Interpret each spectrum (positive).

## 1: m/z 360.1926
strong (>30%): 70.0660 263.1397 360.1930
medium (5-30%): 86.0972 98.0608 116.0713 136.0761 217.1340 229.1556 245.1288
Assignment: [M+H]+ of C19H25N3O4; a weak lead is Pro-Pro-Phe, O=C(O)C(Cc1ccccc1)NC(=O)C1CCCN1C(=O)C1CCCN1 or something close to it. Likely class: Polypeptides. Confidence 0.52. RT 9.1 min.
Chance of each structure for C19H25N3O4 [M+H]+: Pro-Pro-Phe, O=C(O)C(Cc1ccccc1)NC(=O)C1CCCN1C(=O)C1CCCN1 (34%) | Pro-Phe-Pro, O=C(NC(Cc1ccccc1)C(=O)N1CCCC1C(=O)O)C1CCCN1 (4%) | none of these (62%)
Fragment ions: m/z 70.0660 C4H8N+ | m/z 86.0972 C5H12N+ | m/z 98.0608 C5H8NO+ | m/z 116.0713 C5H10NO2+ | m/z 136.0761 C8H10NO+ | m/z 217.1340 C13H17N2O+ | m/z 229.1556 C11H21N2O3+ | m/z 245.1288 C14H17N2O2+ | m/z 263.1397 C14H19N2O3+ | m/z 360.1930 C19H26N3O4+ precursor

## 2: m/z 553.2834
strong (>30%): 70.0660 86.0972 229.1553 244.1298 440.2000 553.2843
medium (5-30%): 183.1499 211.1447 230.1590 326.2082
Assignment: Fragments with one fitting formula: 86.0972 C5H12N+. RT 9.2 min.

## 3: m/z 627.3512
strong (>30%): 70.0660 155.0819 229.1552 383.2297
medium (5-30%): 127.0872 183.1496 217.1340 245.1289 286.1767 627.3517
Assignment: [M+H]+ of C32H46N6O7; a weak lead is Isoleucine, L-prolyl-phenylalanyl-prolylglycyl-prolyl-, CCC(C)C(NC(=O)C1CCCN1C(=O)CNC(=O)C1CCCN1C(=O)C(Cc1ccccc1)NC(=O)C1CCCN1)C(=O)O or something close to it. Likely class: Polypeptides. Confidence 0.54. RT 9.3 min.
Chance of each structure for C32H46N6O7 [M+H]+: Isoleucine, L-prolyl-phenylalanyl-prolylglycyl-prolyl-, CCC(C)C(NC(=O)C1CCCN1C(=O)CNC(=O)C1CCCN1C(=O)C(Cc1ccccc1)NC(=O)C1CCCN1)C(=O)O (54%) | CC(C)CC(NC(=O)C1CCCN1C(=O)CNC(=O)C1CCCN1C(=O)C(Cc1ccccc1)NC(=O)C1CCCN1)C(=O)O (in silico) (3%) | none of these (43%)
Fragment ions: m/z 70.0660 C4H8N+ | m/z 127.0872 C6H11N2O+ | m/z 155.0819 C7H11N2O2+ | m/z 183.1496 C10H19N2O+ | m/z 217.1340 C13H17N2O+ | m/z 229.1552 C11H21N2O3+ | m/z 245.1289 C14H17N2O2+ | m/z 286.1767 C13H24N3O4+ | m/z 383.2297 C18H31N4O5+ | m/z 627.3517 C32H47N6O7+ precursor

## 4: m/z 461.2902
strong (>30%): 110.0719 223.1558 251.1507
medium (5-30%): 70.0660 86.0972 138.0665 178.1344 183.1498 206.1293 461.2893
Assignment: Fragments with one fitting formula: 138.0665 C6H8N3O+, 110.0719 C5H8N3+, 86.0972 C5H12N+. RT 9.1 min.

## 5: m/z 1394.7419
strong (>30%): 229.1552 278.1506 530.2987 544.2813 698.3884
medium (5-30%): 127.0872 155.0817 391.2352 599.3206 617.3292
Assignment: Fragments with one fitting formula: 155.0817 C7H11N2O2+, 127.0872 C6H11N2O+. RT 9.3 min.

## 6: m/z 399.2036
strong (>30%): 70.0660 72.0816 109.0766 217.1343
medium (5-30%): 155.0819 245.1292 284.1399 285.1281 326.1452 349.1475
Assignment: C21H27N4O4+; most likely C21H26N4O4 as [M+H]+. No structure assigned. A better scan would help confirm this. Confidence 0.72. RT 9.1 min.
Fragment ions: m/z 70.0660 C4H8N+ | m/z 72.0816 C4H10N+ | m/z 109.0766 C6H9N2+ | m/z 155.0819 C7H11N2O2+ | m/z 217.1343 C13H17N2O+ | m/z 245.1292 C14H17N2O2+ | m/z 284.1399 C16H18N3O2+

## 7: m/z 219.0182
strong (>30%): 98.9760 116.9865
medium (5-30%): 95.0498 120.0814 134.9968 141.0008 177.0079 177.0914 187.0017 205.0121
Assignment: Formula candidates: C4H13O6P2+, score 0.13. RT 9.2 min.

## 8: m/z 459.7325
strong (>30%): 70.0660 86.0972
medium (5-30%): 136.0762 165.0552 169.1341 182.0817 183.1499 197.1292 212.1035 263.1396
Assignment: Fragments with one fitting formula: 169.1341 C9H17N2O+, 136.0762 C8H10NO+, 86.0972 C5H12N+. RT 9.0 min.

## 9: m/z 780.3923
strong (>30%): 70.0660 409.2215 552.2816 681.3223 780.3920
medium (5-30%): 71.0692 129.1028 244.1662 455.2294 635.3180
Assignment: C37H55N7NaO10+; most likely C37H55N7O10 as [M+Na]+. No structure assigned. Confidence 0.83. RT 9.3 min.
Fragment ions: m/z 70.0660 C4H8N+ | m/z 129.1028 C6H13N2O+ | m/z 244.1662 C11H22N3O3+ | m/z 635.3180 C31H44N6NaO7+ | m/z 681.3223 C32H46N6NaO9+ | m/z 780.3920 C37H55N7NaO10+ precursor

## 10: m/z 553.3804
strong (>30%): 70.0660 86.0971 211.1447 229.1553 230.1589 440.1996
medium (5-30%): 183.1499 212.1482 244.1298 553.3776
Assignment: Best ion formula, uncertain: C28H50N5O6+. What was isolated is the M+1 isotope of that ion. Confidence 0.70. RT 9.2 min.

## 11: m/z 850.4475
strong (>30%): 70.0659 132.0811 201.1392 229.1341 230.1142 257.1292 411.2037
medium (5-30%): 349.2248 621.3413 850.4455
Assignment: Best ion formula, uncertain: C42H60N9O10+. Confidence 0.59. RT 9.3 min.
Fragment ions: m/z 70.0659 C4H8N+ | m/z 132.0811 C9H10N+ | m/z 201.1392 C13H17N2+ | m/z 229.1341 C14H17N2O+ | m/z 230.1142 C9H16N3O4+ | m/z 257.1292 C15H17N2O2+ | m/z 349.2248 C18H29N4O3+ | m/z 850.4455 C42H60N9O10+ precursor

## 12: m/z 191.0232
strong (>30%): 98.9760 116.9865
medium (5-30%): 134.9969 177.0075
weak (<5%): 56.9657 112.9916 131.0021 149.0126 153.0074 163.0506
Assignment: Likely calcium adduct ion: CaC5H11O5+. Confidence 0.88. RT 9.2 min.

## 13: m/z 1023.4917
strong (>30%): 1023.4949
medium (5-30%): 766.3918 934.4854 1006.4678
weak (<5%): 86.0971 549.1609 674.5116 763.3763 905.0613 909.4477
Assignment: C50H68N10NaO12+; most likely C50H68N10O12 as [M+Na]+. No structure assigned. Likely class: Carboxylic acids and derivatives. A better scan would help confirm this. Confidence 0.79. RT 9.2 min.
Fragment ions: m/z 86.0971 C5H12N+ | m/z 1006.4678 C50H65N9NaO12+ | m/z 1023.4949 C50H68N10NaO12+ precursor

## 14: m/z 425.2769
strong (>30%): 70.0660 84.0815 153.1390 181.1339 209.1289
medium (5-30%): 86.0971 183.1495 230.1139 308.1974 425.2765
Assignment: C21H37N4O5+; most likely C21H36N4O5 as [M+H]+. No structure assigned. Confidence 0.77. RT 9.1 min.
Fragment ions: m/z 70.0660 C4H8N+ | m/z 84.0815 C5H10N+ | m/z 86.0971 C5H12N+ | m/z 153.1390 C9H17N2+ | m/z 181.1339 C10H17N2O+ | m/z 183.1495 C10H19N2O+ | m/z 209.1289 C11H17N2O2+ | m/z 230.1139 C9H16N3O4+ | m/z 308.1974 C16H26N3O3+ | m/z 425.2765 C21H37N4O5+ precursor

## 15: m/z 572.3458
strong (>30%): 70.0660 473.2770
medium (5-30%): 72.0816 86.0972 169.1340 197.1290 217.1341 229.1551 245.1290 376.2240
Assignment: [M+H]+ of C30H45N5O6; a weak lead is CC(C)CC(NC(=O)C(Cc1ccccc1)NC(=O)C1CCCN1C(=O)C1CCCN1C(=O)C(N)C(C)C)C(=O)O or something close to it. Likely class: Polypeptides. Confidence 0.50. RT 9.2 min.
Chance of each structure for C30H45N5O6 [M+H]+: CC(C)CC(NC(=O)C(Cc1ccccc1)NC(=O)C1CCCN1C(=O)C1CCCN1C(=O)C(N)C(C)C)C(=O)O (50%) | none of these (50%)
Fragment ions: m/z 70.0660 C4H8N+ | m/z 72.0816 C4H10N+ | m/z 86.0972 C5H12N+ | m/z 169.1340 C9H17N2O+ | m/z 197.1290 C10H17N2O2+ | m/z 217.1341 C13H17N2O+ | m/z 229.1551 C11H21N2O3+ | m/z 245.1290 C14H17N2O2+ | m/z 376.2240 C20H30N3O4+ | m/z 473.2770 C25H37N4O5+

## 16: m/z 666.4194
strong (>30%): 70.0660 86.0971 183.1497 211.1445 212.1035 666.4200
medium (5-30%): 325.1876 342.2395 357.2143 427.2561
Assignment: Best ion formula, uncertain: C32H56N7O8+. Confidence 0.51. RT 9.2 min.
Fragment ions: m/z 70.0660 C4H8N+ | m/z 86.0971 C5H12N+ | m/z 183.1497 C10H19N2O+ | m/z 211.1445 C11H19N2O2+ | m/z 212.1035 C9H14N3O3+ | m/z 342.2395 C17H32N3O4+ | m/z 357.2143 C16H29N4O5+ | m/z 427.2561 C20H35N4O6+ | m/z 666.4200 C32H56N7O8+ precursor

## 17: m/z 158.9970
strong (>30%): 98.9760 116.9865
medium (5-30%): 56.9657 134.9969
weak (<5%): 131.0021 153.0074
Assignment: Reads as inorganic or metal-containing ion. Confidence 0.80. RT 9.1 min.

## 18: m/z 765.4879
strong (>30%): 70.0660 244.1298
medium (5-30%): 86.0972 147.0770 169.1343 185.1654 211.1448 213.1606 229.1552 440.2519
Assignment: Best ion formula, uncertain: C37H65N8O9+. This spectrum alone may not be enough to confirm it. Confidence 0.64. RT 9.1 min.
Fragment ions: m/z 70.0660 C4H8N+ | m/z 86.0972 C5H12N+ | m/z 147.0770 C5H11N2O3+ | m/z 169.1343 C9H17N2O+ | m/z 185.1654 C10H21N2O+ | m/z 211.1448 C11H19N2O2+ | m/z 213.1606 C11H21N2O2+ | m/z 229.1552 C11H21N2O3+ | m/z 244.1298 C10H18N3O4+ | m/z 440.2519 C20H34N5O6+

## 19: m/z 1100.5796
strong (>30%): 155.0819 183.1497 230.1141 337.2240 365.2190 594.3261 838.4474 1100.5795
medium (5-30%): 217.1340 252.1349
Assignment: [M+H]+ of C55H77N11O13; a weak lead is CCC(C)C(NC(=O)C1CCCN1C(=O)CNC(=O)C1CCCN1C(=O)C(Cc1ccccc1)NC(=O)C1CCCN1C(=O)C(Cc1ccc(O)cc1)NC(=O)C(N)C(C)C)C(=O)N1CCCC1C(=O)NC(CC(N)=O)C(=O)O or something close to it. Likely class: Carboxylic acids and derivatives. Confidence 0.55. RT 9.1 min.
Chance of each structure for C55H77N11O13 [M+H]+: CCC(C)C(NC(=O)C1CCCN1C(=O)CNC(=O)C1CCCN1C(=O)C(Cc1ccccc1)NC(=O)C1CCCN1C(=O)C(Cc1ccc(O)cc1)NC(=O)C(N)C(C)C)C(=O)N1CCCC1C(=O)NC(CC(N)=O)C(=O)O (55%) | none of these (45%)
Fragment ions: m/z 155.0819 C7H11N2O2+ | m/z 183.1497 C10H19N2O+ | m/z 217.1340 C13H17N2O+ | m/z 230.1141 C9H16N3O4+ | m/z 252.1349 C12H18N3O3+ | m/z 1100.5795 C55H78N11O13+ precursor

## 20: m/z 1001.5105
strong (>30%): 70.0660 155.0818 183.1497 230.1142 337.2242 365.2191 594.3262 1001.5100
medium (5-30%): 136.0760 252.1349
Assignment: [M+H]+ of C50H68N10O12; a weak lead is CCC(C)C(NC(=O)C1CCCN1C(=O)CNC(=O)C1CCCN1C(=O)C(Cc1ccccc1)NC(=O)C1CCCN1C(=O)C(N)Cc1ccc(O)cc1)C(=O)N1CCCC1C(=O)NC(CC(N)=O)C(=O)O or something close to it. Confidence 0.51. RT 9.2 min.
Chance of each structure for C50H68N10O12 [M+H]+: CCC(C)C(NC(=O)C1CCCN1C(=O)CNC(=O)C1CCCN1C(=O)C(Cc1ccccc1)NC(=O)C1CCCN1C(=O)C(N)Cc1ccc(O)cc1)C(=O)N1CCCC1C(=O)NC(CC(N)=O)C(=O)O (39%) | none of these (61%)
Fragment ions: m/z 70.0660 C4H8N+ | m/z 136.0760 C8H10NO+ | m/z 155.0818 C7H11N2O2+ | m/z 183.1497 C10H19N2O+ | m/z 230.1142 C9H16N3O4+ | m/z 252.1349 C12H18N3O3+ | m/z 1001.5100 C50H69N10O12+ precursor

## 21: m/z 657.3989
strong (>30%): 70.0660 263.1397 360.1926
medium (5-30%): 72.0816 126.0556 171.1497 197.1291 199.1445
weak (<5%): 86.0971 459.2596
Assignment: [M+H]+ of C34H52N6O7; a weak lead is CC(C)C(N)C(=O)NC(C(=O)NC(C(=O)N1CCCC1C(=O)N1CCCC1C(=O)NC(Cc1ccccc1)C(=O)O)C(C)C)C(C)C or something close to it. Likely class: Polypeptides. Confidence 0.68. RT 9.1 min.
Chance of each structure for C34H52N6O7 [M+H]+: CC(C)C(N)C(=O)NC(C(=O)NC(C(=O)N1CCCC1C(=O)N1CCCC1C(=O)NC(Cc1ccccc1)C(=O)O)C(C)C)C(C)C (68%) | none of these (32%)
Fragment ions: m/z 70.0660 C4H8N+ | m/z 72.0816 C4H10N+ | m/z 126.0556 C6H8NO2+ | m/z 171.1497 C9H19N2O+ | m/z 197.1291 C10H17N2O2+ | m/z 199.1445 C10H19N2O2+ | m/z 263.1397 C14H19N2O3+ | m/z 360.1926 C19H26N3O4+

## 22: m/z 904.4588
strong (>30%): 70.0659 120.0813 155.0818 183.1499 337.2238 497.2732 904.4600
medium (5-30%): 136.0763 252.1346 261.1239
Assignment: Best ion formula, uncertain: C42H66N9O11S+. A better scan would help confirm this. Confidence 0.75. RT 9.2 min.
Fragment ions: m/z 70.0659 C4H8N+ | m/z 120.0813 C8H10N+ | m/z 136.0763 C8H10NO+ | m/z 155.0818 C7H11N2O2+ | m/z 183.1499 C10H19N2O+ | m/z 252.1346 C12H18N3O3+ | m/z 261.1239 C14H17N2O3+ | m/z 904.4600 C42H66N9O11S+ precursor

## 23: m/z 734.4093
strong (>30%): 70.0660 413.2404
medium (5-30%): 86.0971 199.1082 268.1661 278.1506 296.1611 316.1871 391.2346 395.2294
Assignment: Best ion formula, uncertain: C35H56N7O10+. Confidence 0.59. RT 9.2 min.
Fragment ions: m/z 70.0660 C4H8N+ | m/z 86.0971 C5H12N+ | m/z 199.1082 C9H15N2O3+ | m/z 268.1661 C13H22N3O3+ | m/z 278.1506 C14H20N3O3+ | m/z 296.1611 C14H22N3O4+ | m/z 316.1871 C14H26N3O5+

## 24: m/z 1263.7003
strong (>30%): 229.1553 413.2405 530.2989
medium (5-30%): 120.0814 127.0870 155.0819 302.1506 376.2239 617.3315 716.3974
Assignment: Fragments with one fitting formula: 155.0819 C7H11N2O2+, 127.0870 C6H11N2O+, 120.0814 C8H10N+. RT 9.3 min.

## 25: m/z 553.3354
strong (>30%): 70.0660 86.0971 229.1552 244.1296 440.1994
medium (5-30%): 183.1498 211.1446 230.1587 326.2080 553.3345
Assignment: [M+H]+ of C26H44N6O7; a weak lead is CCC(C)C(NC(=O)C(N)CC(N)=O)C(=O)N1CCCC1C(=O)N1CCCC1C(=O)NC(CC(C)C)C(=O)O or something close to it. Likely class: Polypeptides. Confidence 0.52. RT 9.2 min.
Chance of each structure for C26H44N6O7 [M+H]+: CCC(C)C(NC(=O)C(N)CC(N)=O)C(=O)N1CCCC1C(=O)N1CCCC1C(=O)NC(CC(C)C)C(=O)O (13%) | none of these (87%)
Fragment ions: m/z 70.0660 C4H8N+ | m/z 86.0971 C5H12N+ | m/z 183.1498 C10H19N2O+ | m/z 211.1446 C11H19N2O2+ | m/z 229.1552 C11H21N2O3+ | m/z 244.1296 C10H18N3O4+ | m/z 326.2080 C16H28N3O4+ | m/z 553.3345 C26H45N6O7+ precursor

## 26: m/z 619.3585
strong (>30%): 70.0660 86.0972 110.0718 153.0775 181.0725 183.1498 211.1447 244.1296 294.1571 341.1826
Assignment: C29H47N8O7+; most likely C29H46N8O7 as [M+H]+. No structure assigned. A better scan would help confirm this. Confidence 0.82. RT 9.2 min.
Fragment ions: m/z 70.0660 C4H8N+ | m/z 86.0972 C5H12N+ | m/z 110.0718 C5H8N3+ | m/z 153.0775 C6H9N4O+ | m/z 181.0725 C7H9N4O2+ | m/z 183.1498 C10H19N2O+ | m/z 211.1447 C11H19N2O2+ | m/z 244.1296 C10H18N3O4+ | m/z 294.1571 C13H20N5O3+ | m/z 341.1826 C15H25N4O5+

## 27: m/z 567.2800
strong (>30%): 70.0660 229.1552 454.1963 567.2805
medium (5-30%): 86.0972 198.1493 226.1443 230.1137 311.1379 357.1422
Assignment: Best ion formula, uncertain: C28H40N4NaO7+. This ion alone may not settle the call. Confidence 0.84. RT 9.3 min.
Fragment ions: m/z 70.0660 C4H8N+ | m/z 86.0972 C5H12N+ | m/z 198.1493 C11H20NO2+ | m/z 226.1443 C12H20NO3+ | m/z 229.1552 C11H21N2O3+ | m/z 230.1137 C9H16N3O4+ | m/z 311.1379 C16H20N2NaO3+ | m/z 357.1422 C14H21N4O7+ | m/z 454.1963 C22H29N3NaO6+ | m/z 567.2805 C28H40N4NaO7+ precursor

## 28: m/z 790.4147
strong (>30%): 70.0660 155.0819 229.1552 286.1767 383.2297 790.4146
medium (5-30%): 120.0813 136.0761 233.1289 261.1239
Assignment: Likely CCC(C)C(NC(=O)C1CCCN1C(=O)CNC(=O)C1CCCN1C(=O)C(Cc1ccccc1)NC(=O)C1CCCN1C(=O)C(N)Cc1ccc(O)cc1)C(=O)O or a close isomer (C41H55N7O9, [M+H]+). Confidence 0.72. RT 9.1 min.
Chance of each structure for C41H55N7O9 [M+H]+: CCC(C)C(NC(=O)C1CCCN1C(=O)CNC(=O)C1CCCN1C(=O)C(Cc1ccccc1)NC(=O)C1CCCN1C(=O)C(N)Cc1ccc(O)cc1)C(=O)O (72%) | none of these (28%)
Fragment ions: m/z 70.0660 C4H8N+ | m/z 120.0813 C8H10N+ | m/z 136.0761 C8H10NO+ | m/z 155.0819 C7H11N2O2+ | m/z 229.1552 C11H21N2O3+ | m/z 233.1289 C13H17N2O2+ | m/z 261.1239 C14H17N2O3+ | m/z 286.1767 C13H24N3O4+ | m/z 790.4146 C41H56N7O9+ precursor

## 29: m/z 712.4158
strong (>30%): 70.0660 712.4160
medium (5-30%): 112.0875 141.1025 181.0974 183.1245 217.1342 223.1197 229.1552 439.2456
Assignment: Fragments with one fitting formula: 141.1025 C7H13N2O+, 112.0875 C5H10N3+. RT 9.3 min.

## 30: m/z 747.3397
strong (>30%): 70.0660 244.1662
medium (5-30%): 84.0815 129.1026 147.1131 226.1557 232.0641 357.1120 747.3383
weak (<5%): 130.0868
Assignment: Best ion formula, uncertain: C35H51N6O10S+. Confidence 0.59. RT 9.2 min.
Fragment ions: m/z 70.0660 C4H8N+ | m/z 84.0815 C5H10N+ | m/z 129.1026 C6H13N2O+ | m/z 147.1131 C6H15N2O2+ | m/z 226.1557 C11H20N3O2+ | m/z 232.0641 C9H14NO4S+ | m/z 244.1662 C11H22N3O3+ | m/z 747.3383 C35H51N6O10S+ precursor

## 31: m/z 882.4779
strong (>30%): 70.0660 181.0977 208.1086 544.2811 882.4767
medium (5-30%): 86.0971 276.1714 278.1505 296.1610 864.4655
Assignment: Best ion formula, uncertain: C40H68N9O11S+. This ion alone may not settle the call. Confidence 0.64. RT 9.0 min.
Fragment ions: m/z 70.0660 C4H8N+ | m/z 86.0971 C5H12N+ | m/z 278.1505 C14H20N3O3+ | m/z 296.1610 C14H22N3O4+ | m/z 864.4655 C40H66N9O10S+ | m/z 882.4767 C40H68N9O11S+ precursor

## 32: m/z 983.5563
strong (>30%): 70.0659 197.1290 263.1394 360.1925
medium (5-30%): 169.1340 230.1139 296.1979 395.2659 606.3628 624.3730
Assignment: C48H75N10O12+; most likely C48H74N10O12 as [M+H]+. No structure assigned. Confidence 0.78. RT 9.1 min.
Fragment ions: m/z 70.0659 C4H8N+ | m/z 169.1340 C9H17N2O+ | m/z 197.1290 C10H17N2O2+ | m/z 230.1139 C9H16N3O4+ | m/z 263.1394 C14H19N2O3+ | m/z 296.1979 C15H26N3O3+ | m/z 360.1925 C19H26N3O4+

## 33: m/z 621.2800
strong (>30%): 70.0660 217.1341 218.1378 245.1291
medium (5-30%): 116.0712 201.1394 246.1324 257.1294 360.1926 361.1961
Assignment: Fragments with one fitting formula: 116.0712 C5H10NO2+. RT 9.0 min.

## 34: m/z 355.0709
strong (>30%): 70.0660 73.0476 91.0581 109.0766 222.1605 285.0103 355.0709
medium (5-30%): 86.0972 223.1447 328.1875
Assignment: Reads as siloxane background ion. Confidence 0.95. RT 9.0 min.

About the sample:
Source: Pseudomonas donghuensis
Instrument: Q Exactive
Preparation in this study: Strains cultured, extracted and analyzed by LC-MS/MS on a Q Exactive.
Strain: HYS
Title: Tiny Earth JGI strains Batch 1
MassIVE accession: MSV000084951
